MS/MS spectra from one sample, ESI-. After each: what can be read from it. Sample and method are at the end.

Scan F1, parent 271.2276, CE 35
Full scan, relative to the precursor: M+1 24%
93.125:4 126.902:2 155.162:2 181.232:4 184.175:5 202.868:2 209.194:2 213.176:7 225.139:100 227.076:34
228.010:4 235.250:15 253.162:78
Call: Best ion formula, uncertain: C16H31O3-. Much of the strong signal is not assigned to this ion. Retention time: 90.2 min.

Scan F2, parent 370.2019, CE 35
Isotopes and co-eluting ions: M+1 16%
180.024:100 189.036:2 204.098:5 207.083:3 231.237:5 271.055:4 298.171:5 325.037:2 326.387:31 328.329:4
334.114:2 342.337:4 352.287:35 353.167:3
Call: Best ion formula, uncertain: C22H28NO4-. This scan alone may not settle the call. Much of the strong signal is not assigned to this ion. Retention time: 90.0 min.

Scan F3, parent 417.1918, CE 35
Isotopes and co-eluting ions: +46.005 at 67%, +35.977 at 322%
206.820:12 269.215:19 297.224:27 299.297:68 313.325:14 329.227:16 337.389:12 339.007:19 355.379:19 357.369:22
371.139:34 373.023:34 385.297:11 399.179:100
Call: Best ion formula, uncertain: C23H29O7-. Much of the strong signal is not assigned to this ion. Retention time: 89.4 min.

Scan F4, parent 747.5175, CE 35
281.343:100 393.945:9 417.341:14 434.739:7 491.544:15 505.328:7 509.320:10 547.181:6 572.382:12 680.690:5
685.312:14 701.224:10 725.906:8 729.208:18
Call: Best ion formula, uncertain: C40H76O10P-. Much of the strong signal is not assigned to this ion. The spectrum may be mixed. Retention time: 90.1 min.

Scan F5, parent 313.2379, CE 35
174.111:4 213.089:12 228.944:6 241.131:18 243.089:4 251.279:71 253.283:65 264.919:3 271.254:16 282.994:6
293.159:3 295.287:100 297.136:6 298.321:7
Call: Best ion formula, uncertain: C18H33O4-. Much of the strong signal is not assigned to this ion. Retention time: 90.4 min.

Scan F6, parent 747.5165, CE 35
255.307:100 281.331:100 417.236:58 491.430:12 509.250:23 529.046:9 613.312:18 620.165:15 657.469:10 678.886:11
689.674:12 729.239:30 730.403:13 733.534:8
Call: Best ion formula, uncertain: C40H76O10P-. Much of the strong signal is not assigned to this ion. The spectrum may be mixed. Retention time: 90.0 min.

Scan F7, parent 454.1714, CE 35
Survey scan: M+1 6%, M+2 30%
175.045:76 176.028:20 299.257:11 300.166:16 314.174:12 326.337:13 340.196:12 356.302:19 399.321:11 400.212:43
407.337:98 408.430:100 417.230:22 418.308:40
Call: Best ion formula, uncertain: C23H30ClO7-. The selected precursor is its M+1 isotope peak. Retention time: 89.6 min.

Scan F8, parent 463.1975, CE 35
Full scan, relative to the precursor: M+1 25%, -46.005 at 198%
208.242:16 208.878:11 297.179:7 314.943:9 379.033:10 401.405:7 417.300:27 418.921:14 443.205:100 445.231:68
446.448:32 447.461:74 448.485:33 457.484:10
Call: Best ion formula, uncertain: C24H31O9-. Another ion of the same compound would help confirm this. Much of the strong signal is not assigned to this ion. Retention time: 89.5 min.

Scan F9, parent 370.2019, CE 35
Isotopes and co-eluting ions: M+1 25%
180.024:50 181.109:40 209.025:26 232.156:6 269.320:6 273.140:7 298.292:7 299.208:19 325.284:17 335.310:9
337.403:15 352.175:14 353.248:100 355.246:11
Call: Best ion formula, uncertain: C22H28NO4-. Much of the strong signal is not assigned to this ion. Retention time: 89.7 min.

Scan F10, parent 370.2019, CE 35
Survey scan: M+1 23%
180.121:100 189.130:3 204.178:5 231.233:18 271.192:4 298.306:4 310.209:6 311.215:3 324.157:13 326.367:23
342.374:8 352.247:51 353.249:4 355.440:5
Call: Best ion formula, uncertain: C22H28NO4-. Much of the strong signal is not assigned to this ion. Retention time: 89.6 min.

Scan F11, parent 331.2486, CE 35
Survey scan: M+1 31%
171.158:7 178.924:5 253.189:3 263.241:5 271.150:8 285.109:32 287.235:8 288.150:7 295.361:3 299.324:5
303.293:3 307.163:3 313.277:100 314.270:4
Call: Best ion formula, uncertain: C18H35O5-. Another ion of the same compound would help confirm this. Much of the strong signal is not assigned to this ion. Retention time: 90.6 min.

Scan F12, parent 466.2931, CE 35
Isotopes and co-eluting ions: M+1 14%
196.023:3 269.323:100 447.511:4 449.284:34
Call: Best ion formula, uncertain: C22H45NO7P-. This scan alone may not settle the call. Retention time: 90.5 min.

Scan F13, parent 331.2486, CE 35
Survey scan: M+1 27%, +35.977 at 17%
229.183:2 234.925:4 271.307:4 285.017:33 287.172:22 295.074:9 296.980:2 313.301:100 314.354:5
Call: Best ion formula, uncertain: C18H35O5-. Another ion of the same compound would help confirm this. Much of the strong signal is not assigned to this ion. Retention time: 90.1 min.

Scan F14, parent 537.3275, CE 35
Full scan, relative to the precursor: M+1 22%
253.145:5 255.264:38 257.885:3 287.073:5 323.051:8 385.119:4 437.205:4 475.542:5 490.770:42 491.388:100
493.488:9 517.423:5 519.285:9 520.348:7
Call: Best ion formula, uncertain: C26H49O11-. This scan alone may not settle the call. Much of the strong signal is not assigned to this ion. Retention time: 89.8 min.

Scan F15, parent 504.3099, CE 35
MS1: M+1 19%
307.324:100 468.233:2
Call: Candidate ion formulas, none certain: C25H47NO7P- (score 0.72, explains 75%). If right, neutral C25H48NO7P, [M-H]-. Retention time: 89.8 min.

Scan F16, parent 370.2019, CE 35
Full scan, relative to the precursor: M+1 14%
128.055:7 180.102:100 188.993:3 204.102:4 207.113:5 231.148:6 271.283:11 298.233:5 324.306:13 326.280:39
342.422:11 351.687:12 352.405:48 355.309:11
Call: Best ion formula, uncertain: C22H28NO4-. Much of the strong signal is not assigned to this ion. Retention time: 90.1 min.

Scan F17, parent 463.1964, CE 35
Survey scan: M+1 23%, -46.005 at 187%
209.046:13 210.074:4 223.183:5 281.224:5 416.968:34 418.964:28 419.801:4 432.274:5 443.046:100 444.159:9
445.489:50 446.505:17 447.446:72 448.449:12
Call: Best ion formula, uncertain: C24H31O9-. Another ion of the same compound would help confirm this. Much of the strong signal is not assigned to this ion. Retention time: 89.6 min.

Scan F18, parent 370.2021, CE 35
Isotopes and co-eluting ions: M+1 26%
180.082:100 [C13H10N-] 204.137:6 231.214:5 259.132:3 270.999:3 285.203:3 287.340:3 298.307:8 324.221:9 326.244:34
328.351:6 342.381:5 352.181:42 353.235:4
Call: Best ion formula, uncertain: C22H28NO4-. Retention time: 89.6 min.

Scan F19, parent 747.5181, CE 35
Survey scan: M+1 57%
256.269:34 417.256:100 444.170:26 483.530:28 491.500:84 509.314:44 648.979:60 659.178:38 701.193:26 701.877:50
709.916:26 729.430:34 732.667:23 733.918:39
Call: Best ion formula, uncertain: C40H76O10P-. Much of the strong signal is not assigned to this ion. Retention time: 90.5 min.

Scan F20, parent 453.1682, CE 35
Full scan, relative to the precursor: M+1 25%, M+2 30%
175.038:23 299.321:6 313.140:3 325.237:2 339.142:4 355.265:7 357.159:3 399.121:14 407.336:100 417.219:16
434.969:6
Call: Best ion formula, uncertain: C23H30ClO7-. This scan alone may not settle the call. Much of the strong signal is not assigned to this ion. Retention time: 89.9 min.

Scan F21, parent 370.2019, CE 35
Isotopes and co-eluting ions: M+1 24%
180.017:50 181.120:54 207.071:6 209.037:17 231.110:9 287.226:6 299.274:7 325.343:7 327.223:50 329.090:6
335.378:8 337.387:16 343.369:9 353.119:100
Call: Best ion formula, uncertain: C22H28NO4-. This scan alone may not settle the call. Much of the strong signal is not assigned to this ion. Retention time: 89.8 min.

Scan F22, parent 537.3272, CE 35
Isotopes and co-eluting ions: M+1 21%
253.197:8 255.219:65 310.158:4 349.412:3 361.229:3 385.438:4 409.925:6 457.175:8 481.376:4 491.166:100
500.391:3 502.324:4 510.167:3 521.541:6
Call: Best ion formula, uncertain: C26H49O11-. This scan alone may not settle the call. Much of the strong signal is not assigned to this ion. Retention time: 89.7 min.

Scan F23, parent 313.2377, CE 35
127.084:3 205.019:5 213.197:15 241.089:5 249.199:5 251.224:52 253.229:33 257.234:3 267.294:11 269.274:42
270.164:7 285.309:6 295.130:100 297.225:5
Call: Best ion formula, uncertain: C18H33O4-. Much of the strong signal is not assigned to this ion. Retention time: 90.5 min.

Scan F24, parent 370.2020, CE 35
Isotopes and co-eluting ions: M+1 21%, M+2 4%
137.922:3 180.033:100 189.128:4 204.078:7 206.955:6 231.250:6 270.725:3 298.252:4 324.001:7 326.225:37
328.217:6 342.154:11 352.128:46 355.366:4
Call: Best ion formula, uncertain: C22H28NO4-. This scan alone may not settle the call. Much of the strong signal is not assigned to this ion. Retention time: 90.0 min.

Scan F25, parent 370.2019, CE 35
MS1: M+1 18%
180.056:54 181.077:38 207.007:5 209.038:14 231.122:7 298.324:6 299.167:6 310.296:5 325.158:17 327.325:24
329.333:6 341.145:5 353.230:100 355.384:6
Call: Best ion formula, uncertain: C22H28NO4-. This scan alone may not settle the call. Much of the strong signal is not assigned to this ion. Retention time: 89.7 min.

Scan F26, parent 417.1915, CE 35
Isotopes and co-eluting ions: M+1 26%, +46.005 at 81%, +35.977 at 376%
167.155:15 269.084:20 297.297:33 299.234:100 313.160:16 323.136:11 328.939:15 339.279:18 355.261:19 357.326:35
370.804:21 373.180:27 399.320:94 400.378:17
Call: Best ion formula, uncertain: C23H29O7-. Much of the strong signal is not assigned to this ion. Retention time: 89.5 min.

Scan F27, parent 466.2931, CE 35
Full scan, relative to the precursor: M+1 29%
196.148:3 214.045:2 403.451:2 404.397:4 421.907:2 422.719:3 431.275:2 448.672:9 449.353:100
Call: Best ion formula, uncertain: C22H45NO7P-. Much of the strong signal is not assigned to this ion. Retention time: 90.4 min.

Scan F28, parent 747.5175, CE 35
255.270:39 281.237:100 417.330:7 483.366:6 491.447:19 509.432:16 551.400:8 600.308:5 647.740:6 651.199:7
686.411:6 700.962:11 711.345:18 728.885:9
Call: Best ion formula, uncertain: C40H76O10P-. This scan alone may not settle the call. Much of the strong signal is not assigned to this ion. The spectrum may be mixed. Retention time: 90.5 min.

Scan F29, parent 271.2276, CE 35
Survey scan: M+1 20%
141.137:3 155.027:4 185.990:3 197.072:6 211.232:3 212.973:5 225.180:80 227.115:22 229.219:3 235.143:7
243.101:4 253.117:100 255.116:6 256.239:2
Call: Best ion formula, uncertain: C16H31O3-. Much of the strong signal is not assigned to this ion. Retention time: 90.3 min.

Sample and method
Listed for the study as a whole: Petroselinum crispum, blank sample
Acquired on: LTQ-FT (Thermo Fisher Scientific)
Run details: cultivar: Paramount; treatment: cultivation shelf grown; tissue: root; organism: Petroselinum crispum
Title: LC-MS analysis of parsley
